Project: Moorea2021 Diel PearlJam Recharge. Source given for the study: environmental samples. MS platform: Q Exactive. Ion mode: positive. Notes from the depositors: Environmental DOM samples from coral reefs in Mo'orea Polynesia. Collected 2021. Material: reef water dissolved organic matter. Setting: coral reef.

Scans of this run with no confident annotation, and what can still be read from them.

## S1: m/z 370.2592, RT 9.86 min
81.070 (48) "C6H9+"
95.086 (65) "C7H11+"
97.101 (48) "C7H13+"
107.086 (83) "C8H11+"
109.101 (111) "C8H13+"
121.101 (50) "C9H13+"
123.117 (51) "C9H15+"
125.096 (53) "C8H13O+"
154.123 (555) "C9H16NO+"
167.107 (206) "C10H15O2+"
186.149 (999) "C10H20NO2+"
303.195 (102) "C19H27O3+ (loss of CH9NO2)"
338.201 (396)
338.234 (82)
What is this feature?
Ion C20H36NO5+, likely [M+H]+ of C20H35NO5; structure open. (p = 0.89)

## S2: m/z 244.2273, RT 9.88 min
81.070 (106) "C6H9+"
83.086 (86) "C6H11+"
85.101 (146) "C6H13+"
95.086 (299) "C7H11+"
97.101 (46) "C7H13+"
109.101 (202) "C8H13+"
123.117 (41) "C9H15+"
183.175 (92) "C12H23O+ (loss of C2H7NO)"
226.217 (262) "C14H28NO+ (loss of H2O)"
227.201 (948) "C14H27O2+ (loss of NH3)"
244.227 (999) "precursor"
Annotation?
Tentatively N-lauroylethanolamine, CCCCCCCCCCCC(=O)NCCO or a related isomer (C14H29NO2, [M+H]+). Likely class: Organonitrogen compounds. (p = 0.52).
Possible structures for C14H29NO2 [M+H]+ (probability): 52% N-lauroylethanolamine, CCCCCCCCCCCC(=O)NCCO; 11% N-(3-hydroxypropyl)undecanamide, CCCCCCCCCCC(=O)NCCCO; 5% 2-aminoethyl dodecanoate, CCCCCCCCCCCC(=O)OCCN; 32% other

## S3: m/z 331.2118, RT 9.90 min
95.086 (329) "C7H11+"
98.984 (999)
101.060 (402) "C5H9O2+"
109.065 (363) "C7H9O+"
111.044 (685) "C6H7O2+"
129.055 (473) "C6H9O3+"
135.117 (387) "C10H15+"
147.066 (261) "C6H11O4+"
153.128 (586) "C10H17O+"
155.071 (391) "C8H11O3+"
183.066 (254)
219.040 (301)
239.127 (269)
313.219 (497)
What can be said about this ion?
Ion C17H31O6+, likely [M+H]+ of C17H30O6; structure open. Likely class: Fatty Acyls. A better scan would help confirm this. (p = 0.93)

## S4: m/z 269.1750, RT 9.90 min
95.086 (110) "C7H11+"
109.101 (228) "C8H13+"
135.081 (122) "C9H11O+"
137.096 (101) "C9H13O+"
139.076 (129) "C8H11O2+"
139.112 (412) "C9H15O+"
149.133 (162) "C11H17+"
151.148 (127) "C11H19+"
191.143 (115) "C13H19O+ (loss of C2H6O3)"
193.159 (95) "C13H21O+ (loss of C2H4O3)"
195.138 (999) "C12H19O2+ (loss of C3H6O2)"
227.143 (117)
251.201 (90)
269.171 (86)
What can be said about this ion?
Ion C15H25O4+, likely [M+H]+ of C15H24O4; structure open. (p = 0.89)

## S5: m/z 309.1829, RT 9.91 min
98.984 (169) "H4O4P+"
99.081 (57) "C6H11O+"
131.086 (50) "C10H11+"
133.065 (56) "C9H9O+"
139.016 (999) "C3H8O4P+"
197.058 (356) "C6H14O5P+"
What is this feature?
Tentative composition C14H30O5P+. (p = 0.59)

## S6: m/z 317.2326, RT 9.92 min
83.049 (171) "C5H7O+"
83.086 (349) "C6H11+"
97.065 (112) "C6H9O+"
97.101 (124) "C7H13+"
101.060 (273) "C5H9O2+"
111.044 (999) "C6H7O2+"
115.075 (549) "C6H11O2+"
129.055 (664) "C6H9O3+"
143.070 (487) "C7H11O3+"
147.065 (250) "C6H11O4+"
161.081 (473) "C7H13O4+"
249.185 (78) "C16H25O2+ (loss of CH8O3)"
267.196 (312) "C16H27O3+ (loss of CH6O2)"
285.207 (102) "C16H29O4+ (loss of CH4O)"
Best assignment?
Tentatively 7-(10-hydroxydecoxy)-7-oxoheptanoic acid, O=C(O)CCCCCC(=O)OCCCCCCCCCCO or a related isomer (C17H32O5, [M+H]+). (p = 0.52).
Possible structures for C17H32O5 [M+H]+ (probability): 21% 7-(10-hydroxydecoxy)-7-oxoheptanoic acid, O=C(O)CCCCCC(=O)OCCCCCCCCCCO; 79% other

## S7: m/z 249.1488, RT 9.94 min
85.065 (345) "C5H9O+"
95.086 (335) "C7H11+"
107.086 (316) "C8H11+"
111.044 (338) "C6H7O2+"
119.086 (413) "C9H11+"
121.065 (999) "C8H9O+"
125.096 (978) "C8H13O+"
135.081 (450) "C9H11O+"
173.133 (561) "C13H17+ (loss of C2H4O3)"
189.128 (441) "C13H17O+ (loss of C2H4O2)"
189.164 (501)
231.138 (396) "C15H19O2+ (loss of H2O)"
231.174 (665)
249.152 (693) "precursor"
Which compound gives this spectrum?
Ion C15H21O3+, likely [M+H]+ of C15H20O3; structure open. (p = 0.85)

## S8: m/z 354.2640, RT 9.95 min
79.054 (349) "C6H7+"
81.070 (845) "C6H9+"
93.070 (572) "C7H9+"
95.086 (974) "C7H11+"
103.075 (552) "C5H11O2+"
107.086 (516) "C8H11+"
121.101 (347) "C9H13+"
131.086 (296) "C10H11+"
139.016 (975)
149.133 (294) "C11H17+"
173.133 (859) "C13H17+"
197.057 (999)
209.154 (385) "C13H21O2+"
273.221 (652) "C19H29O+ (loss of CH7NO3)"
What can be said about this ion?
Ion C20H36NO4+, likely [M+NH4]+ of C20H32O4; structure open. (p = 0.90).
Possible structures for C20H32O4 [M+NH4]+ (probability): 8% O=C(O)C1CCC(C2CCC(C3CCC(C(=O)O)CC3)CC2)CC1; 5% O=C(O)C1CCC(C2CCCC(C3CCC(C(=O)O)CC3)C2)CC1; 87% other
